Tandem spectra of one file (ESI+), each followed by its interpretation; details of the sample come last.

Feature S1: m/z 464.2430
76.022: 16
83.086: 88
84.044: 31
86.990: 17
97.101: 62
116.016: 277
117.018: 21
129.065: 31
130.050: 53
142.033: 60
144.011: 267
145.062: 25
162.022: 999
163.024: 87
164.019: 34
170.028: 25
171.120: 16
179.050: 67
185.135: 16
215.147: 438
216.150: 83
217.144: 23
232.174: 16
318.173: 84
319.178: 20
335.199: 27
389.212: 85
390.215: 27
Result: Fragments with one fitting formula: 130.050 C5H8NO3+, 97.101 C7H13+, 83.086 C6H11+. Formula candidates: C20H38N3O7S+ (92% of fragment height). Elutes at 4.7 min.

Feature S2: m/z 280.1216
74.006: 111 = C2H4NS+
83.086: 129 = C6H11+ (C5H11NO5S lost)
91.054: 47 = C7H7+ (C4H15NO5S lost)
98.975: 28
100.038: 160
102.001: 418 = C3H4NOS+ (C8H18O4 lost)
103.056: 26
103.996: 37
115.061: 27
120.011: 66 = C3H6NO2S+ (C8H16O3 lost)
128.990: 25
129.102: 25
134.027: 999 = C4H8NO2S+ (C7H14O3 lost)
136.023: 53 = C3H6NO5+ (C8H16S lost)
136.078: 85
141.072: 56 = C8H13S+ (C3H9NO5 lost)
143.000: 34
146.044: 101
148.007: 205 = C4H6NO3S+ (C7H16O2 lost)
150.004: 35
159.084: 184 = C8H15OS+ (C3H7NO4 lost)
161.016: 38
162.025: 40
221.038: 28
237.029: 23
Result: Best ion formula, uncertain: C11H22NO5S+. Elutes at 4.2 min.

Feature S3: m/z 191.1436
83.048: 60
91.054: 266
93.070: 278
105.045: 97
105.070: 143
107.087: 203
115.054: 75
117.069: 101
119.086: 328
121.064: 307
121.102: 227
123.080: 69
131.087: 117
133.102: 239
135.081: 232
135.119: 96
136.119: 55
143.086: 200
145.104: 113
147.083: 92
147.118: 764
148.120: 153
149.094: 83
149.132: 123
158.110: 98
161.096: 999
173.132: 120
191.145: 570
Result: Mass differences fit H2O to 173.132, C2H2O to 149.132, C4H8 to 135.081. Fragments with one fitting formula: 173.132 C13H17+, 149.132 C11H17+, 135.081 C9H11O+, 133.102 C10H13+, 121.102 C9H13+, 119.086 C9H11+, 105.070 C8H9+, 93.070 C7H9+, 91.054 C7H7+. Elutes at 4.4 min.

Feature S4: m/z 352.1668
86.095: 27
91.051: 62
93.070: 22
98.978: 29
105.070: 126 = C8H9+
107.085: 30
117.069: 67 = C9H9+
119.085: 999 = C9H11+
120.081: 389 = C8H10N+
121.083: 42
130.063: 23
131.050: 38
132.079: 34
133.099: 23
144.081: 33
145.101: 18
146.060: 124 = C9H8NO+
147.074: 26
147.118: 807 = C11H15+
148.122: 35
149.094: 31
157.103: 32
159.092: 44 = C10H11N2+ (C10H11NO3 lost)
175.112: 163 = C12H15O+ (C8H7N3O2 lost)
188.071: 275 = C11H10NO2+ (C9H12N2O lost)
189.076: 34
193.123: 73 = C12H17O2+ (C8H5N3O lost)
205.096: 27
Result: Best ion formula, uncertain: C20H22N3O3+. Elutes at 3.8 min.

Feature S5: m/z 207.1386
79.054: 71 = C6H7+ (C7H12O2 lost)
91.054: 500 = C7H7+ (C6H12O2 lost)
93.071: 107
95.047: 99
105.050: 71
105.069: 365
107.049: 188 = C7H7O+ (C6H12O lost)
107.086: 374 = C8H11+ (C5H8O2 lost)
109.066: 210 = C7H9O+ (C6H10O lost)
109.101: 200 = C8H13+ (C5H6O2 lost)
115.055: 134
117.069: 165 = C9H9+ (C4H10O2 lost)
119.086: 217 = C9H11+ (C4H8O2 lost)
121.065: 136 = C8H9O+ (C5H10O lost)
121.101: 252 = C9H13+ (C4H6O2 lost)
122.073: 759 = C8H10O+•
123.081: 145 = C8H11O+ (C5H8O lost)
131.084: 104
133.101: 557 = C10H13+ (C3H6O2 lost)
135.080: 438 = C9H11O+ (C4H8O lost)
137.095: 999
138.099: 71
143.087: 81
147.116: 80 = C11H15+ (C2H4O2 lost)
149.098: 95
149.132: 109 = C11H17+ (C2H2O2 lost)
151.110: 142
158.107: 65
Result: C13H19O2+; most likely C13H18O2 as [M+H]+. No structure assigned. Elutes at 4.6 min.

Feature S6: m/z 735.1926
85.029: 124 = C4H5O2+
105.017: 130 = C3H5O4+
109.027: 82
123.044: 645 = C7H7O2+
127.039: 346 = C6H7O3+
145.049: 120 = C6H9O4+
147.027: 58
159.031: 149
231.066: 490 = C13H11O4+
232.070: 65
255.065: 311 = C15H11O4+
259.146: 65
267.063: 104
273.075: 59 = C15H13O5+
359.092: 118 = C22H15O5+
364.093: 94
365.104: 532 = C21H17O6+
366.102: 135
373.187: 142
377.101: 999 = C22H17O6+
378.107: 267
389.105: 113
401.101: 91 = C24H17O6+
407.114: 89 = C23H19O7+
443.117: 72 = C19H23O12+
487.145: 240 = C21H27O13+
488.143: 99
733.381: 69
Result: C37H35O16+; most likely C37H34O16 as [M+H]+. No structure assigned. Elutes at 4.3 min.

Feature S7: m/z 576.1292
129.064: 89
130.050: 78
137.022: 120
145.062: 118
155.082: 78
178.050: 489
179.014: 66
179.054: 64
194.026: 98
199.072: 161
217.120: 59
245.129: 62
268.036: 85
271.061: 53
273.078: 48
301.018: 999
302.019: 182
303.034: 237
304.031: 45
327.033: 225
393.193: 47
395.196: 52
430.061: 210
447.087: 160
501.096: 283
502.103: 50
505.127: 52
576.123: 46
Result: Mass differences fit C2H5NO2 to 501.096, C5H7NO3 to 447.087. Fragments with one fitting formula: 130.050 C5H8NO3+. Elutes at 3.9 min.

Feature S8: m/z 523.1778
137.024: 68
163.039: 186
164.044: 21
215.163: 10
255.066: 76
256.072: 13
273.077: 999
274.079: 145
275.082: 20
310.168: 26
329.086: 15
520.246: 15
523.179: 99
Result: Formula candidates: C20H31N2O14+ (93% of fragment height). If C20H31N2O14+: fragments: 273.077 C15H13O5+, 255.066 C15H11O4+, 163.039 C9H7O3+, 137.024 C7H5O3+. Elutes at 4.5 min.

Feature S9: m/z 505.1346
120.081: 62
137.059: 999 = C8H9O2+
138.064: 87
161.060: 218 = C10H9O2+
175.076: 281 = C11H11O2+
176.078: 49
187.077: 132
199.075: 119 = C13H11O2+
219.082: 77 = C16H11O+
229.051: 354 = C13H9O4+
231.082: 47
247.076: 120 = C17H11O2+
248.084: 44
251.108: 265 = C17H15O2+
252.109: 49
257.081: 283 = C15H13O4+
258.083: 54
259.076: 53 = C18H11O2+
263.106: 78 = C18H15O2+
279.102: 358 = C18H15O3+
280.107: 79
291.102: 168 = C19H15O3+
292.109: 92
311.127: 396 = C19H19O4+ (C5H6O8 lost)
312.133: 95
323.129: 111 = C20H19O4+ (C4H6O8 lost)
502.235: 79
503.248: 155
Result: Best ion formula, uncertain: C24H25O12+. Elutes at 3.8 min.

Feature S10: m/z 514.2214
130.051: 152 = C5H8NO3+
139.112: 224 = C9H15O+
142.032: 134 = C6H8NOS+
144.011: 120 = C5H6NO2S+
144.047: 375 = C6H10NOS+
145.061: 137 = C5H9N2O3+
162.023: 563 = C5H8NO3S+
163.112: 511 = C11H15O+
172.043: 179 = C7H10NO2S+
179.049: 821
183.049: 295
203.049: 150
205.123: 534 = C13H17O2+
207.138: 679 = C13H19O2+
233.060: 603
237.095: 136 = C13H17O2S+
239.110: 466 = C13H19O2S+
245.060: 291
282.154: 125 = C11H24NO7+
308.092: 134 = C10H18N3O6S+
365.155: 884 = C18H25N2O4S+ (C5H11NO4 lost)
366.157: 198
385.180: 171 = C18H29N2O5S+ (C5H7NO3 lost)
437.175: 277 = C21H29N2O6S+ (C2H7NO2 lost)
439.190: 569 = C21H31N2O6S+ (C2H5NO2 lost)
440.192: 187
512.216: 999
514.220: 203
Result: C23H36N3O8S+; most likely C23H35N3O8S as [M+H]+. No structure assigned. Class: Carboxylic acids and derivatives. Elutes at 3.8 min.

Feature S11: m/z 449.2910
105.068: 66
107.086: 247 = C8H11+
119.085: 70
120.080: 50
121.064: 59 = C8H9O+
121.100: 50
123.080: 358 = C8H11O+
125.096: 50 = C8H13O+
135.080: 166 = C9H11O+
135.116: 118 = C10H15+
137.096: 271 = C9H13O+
147.117: 168 = C11H15+
149.096: 218 = C10H13O+
151.073: 59
151.111: 53 = C10H15O+
153.091: 205 = C9H13O2+
161.134: 177
167.106: 166 = C10H15O2+
171.117: 75 = C13H15+
189.129: 199
207.138: 111 = C13H19O2+
225.150: 59
227.162: 56
243.062: 50
253.049: 53
271.061: 999
272.062: 135
289.071: 208
Result: Best ion formula, uncertain: C26H41O6+. Elutes at 3.8 min.

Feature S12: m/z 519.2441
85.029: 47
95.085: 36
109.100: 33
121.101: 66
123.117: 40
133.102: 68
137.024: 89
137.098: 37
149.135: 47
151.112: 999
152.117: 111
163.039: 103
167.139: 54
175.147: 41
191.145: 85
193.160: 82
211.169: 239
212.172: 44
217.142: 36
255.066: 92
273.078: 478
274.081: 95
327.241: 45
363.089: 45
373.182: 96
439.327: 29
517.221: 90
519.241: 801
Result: Fragments with one fitting formula: 151.112 C10H15O+, 133.102 C10H13+, 121.101 C9H13+. Elutes at 4.6 min.

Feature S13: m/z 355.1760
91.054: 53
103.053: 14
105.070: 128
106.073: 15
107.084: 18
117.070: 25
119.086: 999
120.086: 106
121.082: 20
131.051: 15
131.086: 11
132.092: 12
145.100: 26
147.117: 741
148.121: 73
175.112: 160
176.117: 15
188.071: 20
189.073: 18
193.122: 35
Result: Mass differences fit C6H12O6 to 175.112. Fragments with one fitting formula: 147.117 C11H15+, 119.086 C9H11+, 105.070 C8H9+, 91.054 C7H7+. Elutes at 3.8 min.

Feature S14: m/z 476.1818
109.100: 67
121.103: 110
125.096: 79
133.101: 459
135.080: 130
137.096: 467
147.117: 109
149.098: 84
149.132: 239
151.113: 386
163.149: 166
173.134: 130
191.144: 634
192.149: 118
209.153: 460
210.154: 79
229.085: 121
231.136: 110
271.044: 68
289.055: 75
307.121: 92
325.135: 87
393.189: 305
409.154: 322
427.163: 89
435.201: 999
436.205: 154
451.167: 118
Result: Fragments with one fitting formula: 163.149 C12H19+, 151.113 C10H15O+, 149.132 C11H17+, 147.117 C11H15+, 137.096 C9H13O+, 133.101 C10H13+. Elutes at 4.3 min.

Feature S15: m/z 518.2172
76.022: 105 = C2H6NS+
105.070: 91 = C8H9+
107.085: 227 = C8H11+
116.017: 74 = C4H6NOS+
119.085: 599 = C9H11+
120.088: 72
121.101: 96 = C9H13+
130.050: 135 = C5H8NO3+
135.080: 144 = C9H11O+
135.117: 91 = C10H15+
137.096: 103 = C9H13O+
144.012: 113 = C5H6NO2S+
147.117: 650 = C11H15+
148.120: 74
162.022: 622 = C5H8NO3S+
163.111: 78 = C11H15O+
165.128: 153 = C11H17O+
175.112: 222 = C12H15O+
179.049: 999
180.051: 105
191.143: 108 = C13H19O+
193.123: 332 = C12H17O2+
207.139: 78 = C13H19O2+
233.060: 398
245.060: 97
291.065: 91 = C10H15N2O6S+
308.092: 552 = C10H18N3O6S+
309.093: 82
Result: C22H36N3O9S+; most likely C22H35N3O9S as [M+H]+. No structure assigned. Class: Carboxylic acids and derivatives. Elutes at 3.8 min.

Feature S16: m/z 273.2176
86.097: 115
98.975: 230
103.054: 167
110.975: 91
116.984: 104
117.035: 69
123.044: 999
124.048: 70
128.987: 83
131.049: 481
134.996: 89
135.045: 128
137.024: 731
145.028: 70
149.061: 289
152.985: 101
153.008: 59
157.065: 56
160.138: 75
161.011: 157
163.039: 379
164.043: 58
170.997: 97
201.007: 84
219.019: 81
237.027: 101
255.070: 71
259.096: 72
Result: Fragments with one fitting formula: 86.097 C5H12N+. Elutes at 4.3 min.

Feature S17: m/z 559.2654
105.070: 79 = C8H9+
119.085: 716 = C9H11+
120.088: 75
130.064: 86 = C9H8N+
133.100: 56 = C10H13+
144.081: 999 = C10H10N+
145.084: 112
147.117: 761 = C11H15+
148.121: 95
156.081: 35
171.093: 48
175.112: 522 = C12H15O+
176.115: 65
188.071: 39
193.123: 79 = C12H17O2+
200.071: 72 = C12H10NO2+
202.085: 28
217.097: 274 = C12H13N2O2+
218.100: 46
334.182: 27
355.175: 31
362.177: 35
416.196: 32
524.228: 44 = C29H34NO8+ (H2O + NH3 lost)
542.238: 466 = C29H36NO9+ (NH3 lost)
543.241: 163
544.248: 36
559.265: 199 = C29H39N2O9+ precursor
Result: C29H39N2O9+; most likely C29H38N2O9 as [M+H]+. No structure assigned. This scan alone may not settle the call. Elutes at 4.2 min.

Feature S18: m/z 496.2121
105.069: 96 = C8H9+
119.085: 81 = C9H11+
130.050: 121 = C5H8NO3+
133.063: 48
133.103: 56
137.096: 48 = C9H13O+
144.011: 47 = C5H6NO2S+
145.060: 313 = C5H9N2O3+
147.078: 95
147.117: 507 = C11H15+
148.120: 86
155.081: 46 = C7H11N2O2+
162.022: 222 = C5H8NO3S+
163.057: 49 = C10H11S+
179.049: 217
189.127: 999 = C13H17O+
190.132: 172
206.155: 44 = C13H20NO+
221.099: 59 = C13H17OS+
223.115: 51 = C13H19OS+
233.058: 88
247.116: 242 = C15H19OS+
248.119: 52
264.142: 109 = C15H22NOS+
269.093: 47 = C15H13N2O3+
367.169: 453 = C18H27N2O4S+ (C5H7NO3 lost)
368.172: 96
421.180: 84 = C21H29N2O5S+ (C2H5NO2 lost)
Result: C23H34N3O7S+; most likely C23H33N3O7S as [M+H]+. No structure assigned. Class: Carboxylic acids and derivatives. Elutes at 4.2 min.

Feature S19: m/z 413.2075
130.067: 79
143.073: 62
144.081: 999 = C10H10N+
145.081: 77
149.097: 84 = C10H13O+
168.080: 95 = C12H10N+
173.097: 68 = C12H13O+
202.088: 156
203.083: 70
207.106: 59
217.099: 79
218.095: 63
220.113: 181 = C16H14N+ (C7H15NO5 lost)
232.114: 84
233.114: 56 = C9H17N2O5+ (C14H12 lost)
234.129: 104 = C17H16N+ (C6H13NO5 lost)
244.112: 118
246.121: 64
248.147: 125
252.124: 100 = C13H18NO4+ (C10H11NO lost)
258.126: 119 = C16H18O3+•
318.147: 63
321.177: 54
322.178: 74
332.167: 76
360.165: 78
378.171: 228 = C23H24NO4+ (H2O + NH3 lost)
379.174: 66
Result: Best ion formula, uncertain: C23H29N2O5+. Elutes at 4.3 min.

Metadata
Source given for the study: food metagenome
Mass spectrometer: maXis
Preparation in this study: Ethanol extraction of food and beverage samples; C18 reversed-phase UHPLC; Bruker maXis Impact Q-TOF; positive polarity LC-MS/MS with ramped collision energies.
Extract: ethanol
Method: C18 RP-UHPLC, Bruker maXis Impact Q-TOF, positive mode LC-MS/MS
Material: food and beverage
Title: Global Foodomics dataset 3500
MassIVE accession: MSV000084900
